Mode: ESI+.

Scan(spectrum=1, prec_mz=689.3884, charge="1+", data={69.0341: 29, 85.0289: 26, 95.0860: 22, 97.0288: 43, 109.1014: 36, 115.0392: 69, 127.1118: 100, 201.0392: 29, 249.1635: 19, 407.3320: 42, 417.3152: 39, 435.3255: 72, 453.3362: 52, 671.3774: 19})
Ion formula probably C38H57O11+. Observed at 5.7 min.
Peaks:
69.0341 C4H5O+
85.0289 C4H5O2+
95.0860 C7H11+
97.0288 C5H5O2+
109.1014 C8H13+
115.0392 C5H7O3+
127.1118 C8H15O+
201.0392 C8H9O6+
249.1635 C19H21+
407.3320 C29H43O+
417.3152 C30H41O+
435.3255 C30H43O2+
453.3362 C30H45O3+
671.3774 C38H55O10+

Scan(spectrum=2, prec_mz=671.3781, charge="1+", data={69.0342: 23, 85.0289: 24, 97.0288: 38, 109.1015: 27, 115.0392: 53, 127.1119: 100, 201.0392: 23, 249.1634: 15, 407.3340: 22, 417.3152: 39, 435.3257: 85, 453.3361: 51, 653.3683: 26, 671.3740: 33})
Ion formula probably C38H55O10+. Observed at 5.7 min.
Peaks:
69.0342 C4H5O+
85.0289 C4H5O2+
97.0288 C5H5O2+
109.1015 C8H13+
115.0392 C5H7O3+
127.1119 C8H15O+
201.0392 C8H9O6+
249.1634 C19H21+
407.3340 C29H43O+
417.3152 C30H41O+
435.3257 C30H43O2+
453.3361 C30H45O3+
653.3683 C38H53O9+
671.3740 precursor

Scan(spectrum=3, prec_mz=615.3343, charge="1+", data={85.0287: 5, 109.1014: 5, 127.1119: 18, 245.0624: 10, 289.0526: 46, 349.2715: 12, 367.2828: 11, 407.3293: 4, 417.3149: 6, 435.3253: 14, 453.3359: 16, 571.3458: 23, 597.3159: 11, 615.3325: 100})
Losses from the precursor: CO2 to 571.3458. By mass alone: 109.1014 C8H13+, 85.0287 C4H5O2+. Observed at 5.7 min.

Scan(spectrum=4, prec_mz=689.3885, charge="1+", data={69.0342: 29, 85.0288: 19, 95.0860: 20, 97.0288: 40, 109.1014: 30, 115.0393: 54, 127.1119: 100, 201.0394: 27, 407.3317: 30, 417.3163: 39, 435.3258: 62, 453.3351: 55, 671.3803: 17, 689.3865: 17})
Ion formula probably C38H57O11+. Observed at 5.8 min.
Peaks:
69.0342 C4H5O+
85.0288 C4H5O2+
95.0860 C7H11+
97.0288 C5H5O2+
109.1014 C8H13+
115.0393 C5H7O3+
127.1119 C8H15O+
201.0394 C8H9O6+
407.3317 C29H43O+
417.3163 C30H41O+
435.3258 C30H43O2+
671.3803 C38H55O10+
689.3865 precursor

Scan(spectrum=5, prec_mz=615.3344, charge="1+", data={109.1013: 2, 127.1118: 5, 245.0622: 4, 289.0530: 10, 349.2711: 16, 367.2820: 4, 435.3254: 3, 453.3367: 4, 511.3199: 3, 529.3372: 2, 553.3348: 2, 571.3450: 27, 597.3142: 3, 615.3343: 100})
Likely formula C29H52O12 ([M+Na]+, ion C29H52NaO12+). This scan alone may not settle the call. Observed at 5.8 min.
Peaks:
109.1013 C8H13+
127.1118 C8H15O+
289.0530 C9H14NaO9+
349.2711 C20H38NaO3+
367.2820 C20H40NaO4+
529.3372 C26H50NaO9+
553.3348 C28H50NaO9+
571.3450 C28H52NaO10+
615.3343 precursor

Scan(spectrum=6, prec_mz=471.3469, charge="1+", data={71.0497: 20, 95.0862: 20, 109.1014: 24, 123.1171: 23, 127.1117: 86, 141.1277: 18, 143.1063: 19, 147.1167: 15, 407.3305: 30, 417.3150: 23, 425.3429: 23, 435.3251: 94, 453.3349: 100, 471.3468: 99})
Composition C30H47O4+; not identified further. Observed at 5.8 min.
Peaks:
71.0497 C4H7O+
95.0862 C7H11+
109.1014 C8H13+
127.1117 C8H15O+
141.1277 C9H17O+
143.1063 C8H15O2+
147.1167 C11H15+
407.3305 C29H43O+
417.3150 C30H41O+
425.3429 C29H45O2+
435.3251 C30H43O2+
471.3468 precursor

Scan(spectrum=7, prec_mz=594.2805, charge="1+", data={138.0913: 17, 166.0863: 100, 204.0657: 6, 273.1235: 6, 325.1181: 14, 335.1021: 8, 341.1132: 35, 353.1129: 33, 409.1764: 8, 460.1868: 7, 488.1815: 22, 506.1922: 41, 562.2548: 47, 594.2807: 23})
Ion formula probably C32H40N3O8+. Observed at 5.8 min.
Peaks:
138.0913 C8H12NO+
166.0863 C9H12NO2+
204.0657 C11H10NO3+
273.1235 C15H17N2O3+
325.1181 C18H17N2O4+
335.1021 C19H15N2O4+
341.1132 C18H17N2O5+
353.1129 C19H17N2O5+
409.1764 C23H25N2O5+
460.1868 C26H26N3O5+
506.1922 C27H28N3O7+
562.2548 C31H36N3O7+
594.2807 precursor

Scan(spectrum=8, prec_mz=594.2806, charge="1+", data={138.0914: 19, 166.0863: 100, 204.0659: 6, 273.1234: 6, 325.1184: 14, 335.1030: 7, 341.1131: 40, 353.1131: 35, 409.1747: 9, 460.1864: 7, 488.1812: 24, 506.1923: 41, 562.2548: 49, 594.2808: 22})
Ion formula probably C32H40N3O8+. Observed at 5.9 min.
Peaks:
138.0914 C8H12NO+
166.0863 C9H12NO2+
204.0659 C11H10NO3+
273.1234 C15H17N2O3+
325.1184 C18H17N2O4+
335.1030 C19H15N2O4+
341.1131 C18H17N2O5+
353.1131 C19H17N2O5+
460.1864 C26H26N3O5+
506.1923 C27H28N3O7+
562.2548 C31H36N3O7+
594.2808 precursor

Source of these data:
Source: Astragalus canadensis
Mass spectrometer: Orbitrap Fusion
Sample: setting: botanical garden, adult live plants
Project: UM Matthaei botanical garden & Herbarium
